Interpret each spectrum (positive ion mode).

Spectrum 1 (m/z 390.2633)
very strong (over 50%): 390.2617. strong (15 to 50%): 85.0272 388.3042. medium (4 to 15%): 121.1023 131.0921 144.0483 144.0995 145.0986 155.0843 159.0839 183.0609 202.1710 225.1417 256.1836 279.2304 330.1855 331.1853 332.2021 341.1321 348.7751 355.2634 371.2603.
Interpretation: Best ion formula, uncertain: C23H36NO4+. It comes off at 5.3 min.

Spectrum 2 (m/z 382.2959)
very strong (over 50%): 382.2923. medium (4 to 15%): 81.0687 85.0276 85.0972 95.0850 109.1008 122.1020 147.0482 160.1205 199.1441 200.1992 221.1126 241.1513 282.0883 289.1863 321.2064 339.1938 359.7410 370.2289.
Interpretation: Best ion formula, uncertain: C22H40NO4+. It comes off at 5.3 min.

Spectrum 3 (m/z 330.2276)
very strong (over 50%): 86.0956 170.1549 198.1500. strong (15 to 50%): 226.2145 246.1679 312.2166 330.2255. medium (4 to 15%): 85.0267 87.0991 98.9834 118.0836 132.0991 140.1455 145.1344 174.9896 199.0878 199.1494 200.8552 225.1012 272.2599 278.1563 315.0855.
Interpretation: C17H32NO5+; most likely C17H31NO5 as [M+H]+. No structure assigned. It comes off at 5.1 min.

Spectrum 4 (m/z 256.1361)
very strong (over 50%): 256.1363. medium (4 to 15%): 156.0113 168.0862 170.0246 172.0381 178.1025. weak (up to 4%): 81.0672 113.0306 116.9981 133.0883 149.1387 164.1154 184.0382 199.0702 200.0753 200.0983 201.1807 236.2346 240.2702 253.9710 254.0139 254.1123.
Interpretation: Fragments with one fitting formula: 149.1387 C5H17N4O+. It comes off at 5.0 min.

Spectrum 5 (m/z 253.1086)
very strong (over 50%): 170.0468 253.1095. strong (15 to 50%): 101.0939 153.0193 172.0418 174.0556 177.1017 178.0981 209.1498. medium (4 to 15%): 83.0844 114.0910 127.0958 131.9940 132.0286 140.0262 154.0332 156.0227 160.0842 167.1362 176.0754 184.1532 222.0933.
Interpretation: Fragments with one fitting formula: 114.0910 C6H12NO+, 83.0844 C6H11+. It comes off at 4.7 min.

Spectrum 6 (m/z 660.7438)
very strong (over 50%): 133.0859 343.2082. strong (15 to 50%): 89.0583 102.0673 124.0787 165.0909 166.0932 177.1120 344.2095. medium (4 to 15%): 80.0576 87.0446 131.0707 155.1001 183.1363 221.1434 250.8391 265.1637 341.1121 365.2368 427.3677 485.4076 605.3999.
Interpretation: Fragments with one fitting formula: 133.0859 C6H13O3+, 131.0707 C6H11O3+, 87.0446 C4H7O2+. It comes off at 4.7 min.

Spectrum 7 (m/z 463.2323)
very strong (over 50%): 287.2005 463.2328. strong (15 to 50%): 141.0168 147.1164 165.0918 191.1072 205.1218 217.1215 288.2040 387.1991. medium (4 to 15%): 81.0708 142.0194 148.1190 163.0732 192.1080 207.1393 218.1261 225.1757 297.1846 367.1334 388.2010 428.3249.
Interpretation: Ion formula C25H35O8+; adduct and structure open. This scan alone may not settle the call. It comes off at 5.0 min.
Assigned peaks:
- 463.2328 precursor
- 387.1991 C19H31O8+ (loss of C6H4)
- 297.1846 C20H25O2+ (loss of C5H10O6)
- 287.2005 C19H27O2+ (loss of C6H8O6)
- 217.1215 C14H17O2+
- 205.1218 C13H17O2+
- 147.1164 C11H15+
- 141.0168 C6H5O4+

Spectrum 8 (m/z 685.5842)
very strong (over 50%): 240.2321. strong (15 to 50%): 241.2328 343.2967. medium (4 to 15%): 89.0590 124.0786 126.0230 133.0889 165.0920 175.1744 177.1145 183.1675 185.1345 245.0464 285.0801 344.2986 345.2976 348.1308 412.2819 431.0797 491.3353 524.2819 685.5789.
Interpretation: Ion formula C38H77N4O6+; adduct and structure open. This scan alone may not settle the call. It comes off at 4.9 min.
Candidates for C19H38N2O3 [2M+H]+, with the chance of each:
- Lauramidopropyl betaine, CCCCCCCCCCCC(=O)NCCC[N+](C)(C)CC(=O)[O-]: 30%
- not listed: 70%
Assigned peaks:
- 685.5789 precursor
- 240.2321 C15H30NO+

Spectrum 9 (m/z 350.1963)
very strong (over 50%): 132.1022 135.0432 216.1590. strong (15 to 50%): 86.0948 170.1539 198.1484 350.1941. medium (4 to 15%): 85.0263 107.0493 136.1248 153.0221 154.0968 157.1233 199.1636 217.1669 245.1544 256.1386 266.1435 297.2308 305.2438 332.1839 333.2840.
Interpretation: Best ion formula, uncertain: C19H28NO5+. It comes off at 4.9 min.
Assigned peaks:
- 350.1941 precursor
- 332.1839 C19H26NO4+ (loss of H2O)
- 216.1590 C11H22NO3+ (loss of C8H6O2)
- 198.1484 C11H20NO2+ (loss of C8H8O3)
- 170.1539 C10H20NO+ (loss of C9H8O4)
- 135.0432 C8H7O2+
- 132.1022 C6H14NO2+
- 107.0493 C7H7O+

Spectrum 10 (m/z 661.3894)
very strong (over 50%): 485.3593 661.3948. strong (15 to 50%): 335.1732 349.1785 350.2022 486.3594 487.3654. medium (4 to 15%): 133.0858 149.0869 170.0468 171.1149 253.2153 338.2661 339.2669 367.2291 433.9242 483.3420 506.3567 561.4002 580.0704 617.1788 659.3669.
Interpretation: Fragments with one fitting formula: 133.0858 C6H13O3+. It comes off at 5.5 min.

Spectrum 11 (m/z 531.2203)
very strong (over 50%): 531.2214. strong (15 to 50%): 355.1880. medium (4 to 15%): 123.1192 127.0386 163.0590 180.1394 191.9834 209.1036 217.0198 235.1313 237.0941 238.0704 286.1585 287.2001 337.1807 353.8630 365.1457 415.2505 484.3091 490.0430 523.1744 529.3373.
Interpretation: Best ion formula, uncertain: C26H36NaO10+. This scan alone may not settle the call. It comes off at 5.0 min.

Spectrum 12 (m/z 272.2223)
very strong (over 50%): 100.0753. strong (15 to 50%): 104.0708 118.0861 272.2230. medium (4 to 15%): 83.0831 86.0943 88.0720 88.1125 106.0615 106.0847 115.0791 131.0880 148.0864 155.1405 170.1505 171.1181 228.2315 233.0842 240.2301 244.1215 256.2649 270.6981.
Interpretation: [M+H]+ of C15H29NO3; a weak lead is C10:0 N-Acyl 5-aminovaleric acid, CCCCCCCCCC(=O)NCCCCC(=O)O or something close to it. It comes off at 5.1 min.
Candidates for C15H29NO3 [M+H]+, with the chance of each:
- C10:0 N-Acyl 5-aminovaleric acid, CCCCCCCCCC(=O)NCCCCC(=O)O: 19%
- 4-(decanoylamino)-2-methylbutanoic acid, CCCCCCCCCC(=O)NCCC(C)C(=O)O: 3%
- not listed: 78%
Assigned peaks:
- 272.2230 precursor
- 228.2315 C14H30NO+ (loss of CO2)
- 118.0861 C5H12NO2+ (loss of C10H18O)
- 104.0708 C4H10NO2+ (loss of C11H20O)
- 100.0753 C5H10NO+ (loss of C10H20O2)
- 88.1125 C5H14N+ (loss of C10H16O3)

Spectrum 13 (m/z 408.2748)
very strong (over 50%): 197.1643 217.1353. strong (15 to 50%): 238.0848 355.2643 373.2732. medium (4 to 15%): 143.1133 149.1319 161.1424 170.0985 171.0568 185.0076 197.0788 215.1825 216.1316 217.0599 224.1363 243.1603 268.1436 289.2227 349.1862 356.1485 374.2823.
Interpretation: Fragments with one fitting formula: 149.1319 C11H17+. It comes off at 4.7 min.

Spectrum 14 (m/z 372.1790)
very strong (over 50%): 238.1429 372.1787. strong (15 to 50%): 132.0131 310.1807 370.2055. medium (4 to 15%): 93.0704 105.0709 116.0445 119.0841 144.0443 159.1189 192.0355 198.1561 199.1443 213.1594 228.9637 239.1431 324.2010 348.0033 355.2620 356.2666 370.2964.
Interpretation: Best ion formula, uncertain: C19H27NNaO5+. This ion alone may not settle the call. It comes off at 4.9 min.

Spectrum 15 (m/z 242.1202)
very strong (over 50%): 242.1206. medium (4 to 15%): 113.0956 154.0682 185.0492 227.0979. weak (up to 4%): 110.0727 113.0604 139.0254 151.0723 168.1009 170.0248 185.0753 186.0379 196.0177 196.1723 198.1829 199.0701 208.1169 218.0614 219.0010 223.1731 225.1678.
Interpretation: Formula candidates: C12H20NO2S+ (score 0.33, explains 39%). It comes off at 4.7 min.

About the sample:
Sample origin: Homo sapiens
Mass spectrometer: maXis
Study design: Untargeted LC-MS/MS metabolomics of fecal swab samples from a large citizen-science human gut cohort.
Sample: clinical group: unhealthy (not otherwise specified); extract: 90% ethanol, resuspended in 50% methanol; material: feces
Study: AmericanGut3K dataset
Keywords: Fecal
Accession: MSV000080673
